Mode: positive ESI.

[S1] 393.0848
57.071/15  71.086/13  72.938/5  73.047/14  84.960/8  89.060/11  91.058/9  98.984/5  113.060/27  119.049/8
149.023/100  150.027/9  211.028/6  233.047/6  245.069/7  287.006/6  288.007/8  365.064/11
By mass alone: 113.060 C6H9O2+, 89.060 C4H9O2+, 71.086 C5H11+. Retention time: 12.3 min.

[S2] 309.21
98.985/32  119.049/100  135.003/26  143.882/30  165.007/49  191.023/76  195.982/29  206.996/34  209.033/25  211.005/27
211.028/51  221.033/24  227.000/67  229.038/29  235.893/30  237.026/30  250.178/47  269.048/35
Not annotated. Retention time: 12.2 min.

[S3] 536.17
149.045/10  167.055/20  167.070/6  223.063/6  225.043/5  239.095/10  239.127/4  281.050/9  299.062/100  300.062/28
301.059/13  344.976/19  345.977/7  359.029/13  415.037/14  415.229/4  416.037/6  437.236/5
Reads as siloxane background ion. (p = 0.95). Retention time: 12.2 min.

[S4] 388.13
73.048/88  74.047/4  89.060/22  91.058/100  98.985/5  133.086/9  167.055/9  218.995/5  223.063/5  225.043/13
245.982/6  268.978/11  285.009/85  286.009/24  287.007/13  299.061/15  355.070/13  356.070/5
Reads as siloxane background ion. (p = 0.95). Retention time: 12.3 min.

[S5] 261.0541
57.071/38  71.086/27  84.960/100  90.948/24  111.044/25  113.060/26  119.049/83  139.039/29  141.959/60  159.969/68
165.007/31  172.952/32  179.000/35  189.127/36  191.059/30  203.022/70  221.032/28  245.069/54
Likely calcium adduct ion: CaC5H18N2O5Cl+. (p = 0.59). Retention time: 12.2 min.

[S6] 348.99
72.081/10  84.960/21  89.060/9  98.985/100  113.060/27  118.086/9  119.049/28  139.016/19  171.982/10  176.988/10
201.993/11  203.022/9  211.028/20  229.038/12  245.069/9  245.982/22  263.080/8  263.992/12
By mass alone: 118.086 C5H12NO2+, 113.060 C6H9O2+, 89.060 C4H9O2+, 72.081 C4H10N+. Retention time: 12.3 min.

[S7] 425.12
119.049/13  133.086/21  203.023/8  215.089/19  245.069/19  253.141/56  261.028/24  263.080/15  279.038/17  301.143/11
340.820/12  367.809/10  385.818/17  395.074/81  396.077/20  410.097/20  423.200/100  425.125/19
By mass alone: 133.086 C6H13O3+. Retention time: 12.2 min.

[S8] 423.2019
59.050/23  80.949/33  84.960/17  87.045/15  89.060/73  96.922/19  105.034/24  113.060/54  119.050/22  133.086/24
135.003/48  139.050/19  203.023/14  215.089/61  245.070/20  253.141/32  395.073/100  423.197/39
By mass alone: 139.050 C6H7N2O2+, 133.086 C6H13O3+, 113.060 C6H9O2+, 89.060 C4H9O2+, 87.045 C4H7O2+, 59.050 C3H7O+. Retention time: 12.2 min.

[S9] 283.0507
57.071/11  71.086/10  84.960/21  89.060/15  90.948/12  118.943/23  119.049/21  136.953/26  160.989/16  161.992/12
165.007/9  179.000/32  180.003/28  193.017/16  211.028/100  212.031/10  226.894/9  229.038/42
By mass alone: 89.060 C4H9O2+, 71.086 C5H11+, 57.071 C4H9+. Retention time: 12.2 min.

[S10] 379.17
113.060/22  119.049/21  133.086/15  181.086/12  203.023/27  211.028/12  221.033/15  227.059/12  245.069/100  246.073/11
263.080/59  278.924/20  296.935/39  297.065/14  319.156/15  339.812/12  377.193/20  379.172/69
By mass alone: 133.086 C6H13O3+, 113.060 C6H9O2+. Retention time: 12.2 min.

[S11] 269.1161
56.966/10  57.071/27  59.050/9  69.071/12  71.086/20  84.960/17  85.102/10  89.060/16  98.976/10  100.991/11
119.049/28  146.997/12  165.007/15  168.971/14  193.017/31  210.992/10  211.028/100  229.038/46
By mass alone: 89.060 C4H9O2+, 85.102 C6H13+, 71.086 C5H11+, 69.071 C5H9+, 59.050 C3H7O+, 57.071 C4H9+. Retention time: 12.3 min.

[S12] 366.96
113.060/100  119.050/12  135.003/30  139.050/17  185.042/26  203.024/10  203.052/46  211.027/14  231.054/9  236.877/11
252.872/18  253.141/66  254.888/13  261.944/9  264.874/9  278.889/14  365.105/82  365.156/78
By mass alone: 139.050 C6H7N2O2+, 113.060 C6H9O2+. Retention time: 12.2 min.

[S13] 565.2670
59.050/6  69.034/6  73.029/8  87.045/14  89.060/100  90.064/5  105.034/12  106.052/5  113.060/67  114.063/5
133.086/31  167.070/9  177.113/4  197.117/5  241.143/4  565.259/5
By mass alone: 113.060 C6H9O2+, 89.060 C4H9O2+, 87.045 C4H7O2+, 73.029 C3H5O2+, 69.034 C4H5O+, 59.050 C3H7O+. Retention time: 12.2 min.

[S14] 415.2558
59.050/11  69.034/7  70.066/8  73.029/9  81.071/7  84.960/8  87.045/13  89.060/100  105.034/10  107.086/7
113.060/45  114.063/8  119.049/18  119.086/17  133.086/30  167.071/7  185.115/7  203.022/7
By mass alone: 119.086 C9H11+, 113.060 C6H9O2+, 107.086 C8H11+, 89.060 C4H9O2+, 87.045 C4H7O2+, 81.071 C6H9+, 73.029 C3H5O2+, 70.066 C4H8N+, 69.034 C4H5O+, 59.050 C3H7O+. Retention time: 12.2 min.

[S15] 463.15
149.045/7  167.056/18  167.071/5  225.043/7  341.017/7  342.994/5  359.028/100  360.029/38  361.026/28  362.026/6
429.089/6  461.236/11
Reads as siloxane background ion. (p = 0.95). Retention time: 12.3 min.

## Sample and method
Species: Theonella swinhoei
MS platform: Q Exactive
Preparation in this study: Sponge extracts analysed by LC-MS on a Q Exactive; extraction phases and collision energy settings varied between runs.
Study design: Extracts of Theonella swinhoei (white chemotype) sponges from Israel and Japan were analysed by LC-MS to study production of theonellamide peptides. Runs cover whole sponge, separated cell fractions and different extraction or acquisition settings.
Project: Theonella swinhoei (white chemotype)
